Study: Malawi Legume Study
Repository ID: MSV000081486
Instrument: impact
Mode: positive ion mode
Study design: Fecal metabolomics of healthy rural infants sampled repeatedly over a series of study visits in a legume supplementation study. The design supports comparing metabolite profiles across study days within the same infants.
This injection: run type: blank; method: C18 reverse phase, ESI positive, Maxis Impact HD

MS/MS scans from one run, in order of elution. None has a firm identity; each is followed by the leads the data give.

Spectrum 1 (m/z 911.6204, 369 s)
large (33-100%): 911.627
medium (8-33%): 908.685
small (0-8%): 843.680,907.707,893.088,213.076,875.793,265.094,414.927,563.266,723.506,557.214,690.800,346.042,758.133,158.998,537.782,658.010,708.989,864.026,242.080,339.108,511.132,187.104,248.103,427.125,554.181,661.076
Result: Ion formula probably C45H92NaO16+. This ion alone may not settle the call.

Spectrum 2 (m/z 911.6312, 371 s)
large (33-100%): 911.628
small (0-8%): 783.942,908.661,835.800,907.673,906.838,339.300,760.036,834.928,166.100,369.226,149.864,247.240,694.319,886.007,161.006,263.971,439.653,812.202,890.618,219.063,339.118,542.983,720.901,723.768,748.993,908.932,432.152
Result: Ion formula probably C45H92NaO16+. This ion alone may not settle the call.

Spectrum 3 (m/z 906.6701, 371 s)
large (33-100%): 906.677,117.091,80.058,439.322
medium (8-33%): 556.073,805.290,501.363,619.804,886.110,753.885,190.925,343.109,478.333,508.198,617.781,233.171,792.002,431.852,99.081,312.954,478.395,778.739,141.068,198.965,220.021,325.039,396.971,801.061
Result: Composition C45H96NO16+; not identified further. This ion alone may not settle the call. Much of the strong signal is not assigned to this ion.

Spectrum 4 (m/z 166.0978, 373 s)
large (33-100%): 124.087 [C6H10N3+],166.097 [precursor]
medium (8-33%): 125.090,84.959,102.971,125.989,109.061,148.077,151.009
small (0-8%): 162.011,126.989,138.991,142.978
Result: Ion formula probably C8H12N3O+. This scan alone may not settle the call. (p = 0.52).
Possible structures for C8H11N3O [M+H]+ (probability): N-(4,6-dimethylpyrimidin-2-yl)acetamide, CC(=O)Nc1nc(C)cc(C)n1 (17%); other (83%)

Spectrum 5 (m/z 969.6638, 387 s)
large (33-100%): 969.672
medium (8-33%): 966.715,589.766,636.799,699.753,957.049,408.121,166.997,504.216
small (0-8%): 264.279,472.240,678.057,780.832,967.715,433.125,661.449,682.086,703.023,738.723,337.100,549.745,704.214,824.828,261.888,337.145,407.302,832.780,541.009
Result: Ion formula probably C48H98NaO17+. This ion alone may not settle the call.

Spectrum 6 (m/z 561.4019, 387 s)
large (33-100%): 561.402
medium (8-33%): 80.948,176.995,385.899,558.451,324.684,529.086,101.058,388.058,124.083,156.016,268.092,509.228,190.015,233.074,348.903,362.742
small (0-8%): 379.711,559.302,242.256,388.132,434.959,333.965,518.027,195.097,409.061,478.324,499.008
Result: Ion formula probably C29H58N2O6P+. This ion alone may not settle the call.

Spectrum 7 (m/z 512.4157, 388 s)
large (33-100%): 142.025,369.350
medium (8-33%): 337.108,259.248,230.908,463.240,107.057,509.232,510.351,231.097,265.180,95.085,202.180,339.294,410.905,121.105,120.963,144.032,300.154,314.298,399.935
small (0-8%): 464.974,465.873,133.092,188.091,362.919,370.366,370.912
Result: Composition C26H58NO8+; not identified further. This scan alone may not settle the call. Much of the strong signal is not assigned to this ion.

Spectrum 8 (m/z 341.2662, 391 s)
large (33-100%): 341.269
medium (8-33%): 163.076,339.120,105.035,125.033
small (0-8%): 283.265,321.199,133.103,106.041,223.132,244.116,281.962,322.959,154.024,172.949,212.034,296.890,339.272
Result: Ion formula probably C20H37O4+. This scan alone may not settle the call.

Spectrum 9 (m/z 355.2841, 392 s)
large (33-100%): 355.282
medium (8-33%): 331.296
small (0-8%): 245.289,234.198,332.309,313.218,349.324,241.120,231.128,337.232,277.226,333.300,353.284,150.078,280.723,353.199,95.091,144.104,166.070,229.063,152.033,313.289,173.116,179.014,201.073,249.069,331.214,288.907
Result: Ion formula probably C21H39O4+. This scan alone may not settle the call.

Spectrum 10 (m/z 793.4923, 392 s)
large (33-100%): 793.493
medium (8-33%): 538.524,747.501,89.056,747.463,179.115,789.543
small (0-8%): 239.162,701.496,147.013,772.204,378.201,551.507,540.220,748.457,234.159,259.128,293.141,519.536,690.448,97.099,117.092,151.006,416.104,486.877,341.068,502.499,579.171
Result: Fragments with one fitting formula: 117.092 C6H13O2+.

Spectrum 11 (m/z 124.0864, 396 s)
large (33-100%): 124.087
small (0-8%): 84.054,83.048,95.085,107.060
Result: C6H10N3+; most likely C6H9N3 as [M+H]+. No structure assigned.

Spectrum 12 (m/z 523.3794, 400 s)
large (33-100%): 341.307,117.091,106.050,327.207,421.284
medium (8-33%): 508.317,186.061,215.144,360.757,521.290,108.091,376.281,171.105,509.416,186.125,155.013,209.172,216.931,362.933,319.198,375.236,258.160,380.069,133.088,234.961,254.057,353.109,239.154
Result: Fragments with one fitting formula: 106.050 C3H8NO3+.

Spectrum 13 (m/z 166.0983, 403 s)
large (33-100%): 166.097 [precursor],124.087 [C6H10N3+]
medium (8-33%): 125.089,107.061 [C6H7N2+]
small (0-8%): 107.967,143.997,151.081,81.072,148.084,150.069,84.957,120.086,161.987,124.057,102.966
Result: C8H12N3O+; most likely C8H11N3O as [M+H]+. No structure assigned. This scan alone may not settle the call. (p = 0.88).
Possible structures for C8H11N3O [M+H]+ (probability): N-(4,6-dimethylpyrimidin-2-yl)acetamide, CC(=O)Nc1nc(C)cc(C)n1 (30%); other (70%)

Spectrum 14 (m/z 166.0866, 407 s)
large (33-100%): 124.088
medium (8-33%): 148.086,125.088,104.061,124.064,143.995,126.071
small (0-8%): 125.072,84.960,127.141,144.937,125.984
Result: Candidate ion formulas, none certain: C9H12NO2+ 0.14. Fragments with one fitting formula: 125.072 C6H9N2O+.

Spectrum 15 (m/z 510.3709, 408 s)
large (33-100%): 142.026 [C2H9NO4P+],369.353 [C27H45+]
medium (8-33%): 370.355,326.928,146.050,365.139,147.116 [C11H15+],187.142,154.941,195.006,284.096,91.052,150.137,229.946,96.922,141.990,161.128
small (0-8%): 133.069,143.023,177.033,198.870,125.134,325.203,432.071,81.068,119.084,136.123,402.293
Result: [M+H]+ of C29H52NO4P; probably CC(C)CCCC(C)C1CCC2C3CC=C4CC(OP(=O)(O)OCCN)CCC4(C)C3CCC12C or a near isomer. (p = 0.75).
Possible structures for C29H52NO4P [M+H]+ (probability): CC(C)CCCC(C)C1CCC2C3CC=C4CC(OP(=O)(O)OCCN)CCC4(C)C3CCC12C (43%); other (57%)

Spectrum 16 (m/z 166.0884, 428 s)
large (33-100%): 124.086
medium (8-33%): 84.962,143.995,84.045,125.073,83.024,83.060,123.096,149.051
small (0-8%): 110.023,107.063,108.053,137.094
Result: Fragments with one fitting formula: 84.045 C4H6NO+.

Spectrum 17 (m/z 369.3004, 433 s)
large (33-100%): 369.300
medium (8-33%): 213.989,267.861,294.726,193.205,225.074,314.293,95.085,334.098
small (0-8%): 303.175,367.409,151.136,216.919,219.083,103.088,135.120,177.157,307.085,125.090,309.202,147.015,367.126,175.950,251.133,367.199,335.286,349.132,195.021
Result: Ion formula probably C22H41O4+. This scan alone may not settle the call.

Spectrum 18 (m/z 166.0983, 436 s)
large (33-100%): 124.087 [C6H10N3+],166.098 [precursor]
small (0-8%): 139.090,125.089,148.089,83.059 [C4H7N2+],84.084,126.060,92.050,123.093,107.062,143.995
Result: C8H12N3O+; most likely C8H11N3O as [M+H]+. No structure assigned. This scan alone may not settle the call. (p = 0.80)

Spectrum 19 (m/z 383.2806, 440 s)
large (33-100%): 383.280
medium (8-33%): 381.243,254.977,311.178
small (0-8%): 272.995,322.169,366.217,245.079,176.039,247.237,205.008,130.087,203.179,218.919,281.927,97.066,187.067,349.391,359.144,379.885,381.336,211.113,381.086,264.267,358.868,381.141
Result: Ion formula probably C22H39O5+. This scan alone may not settle the call.
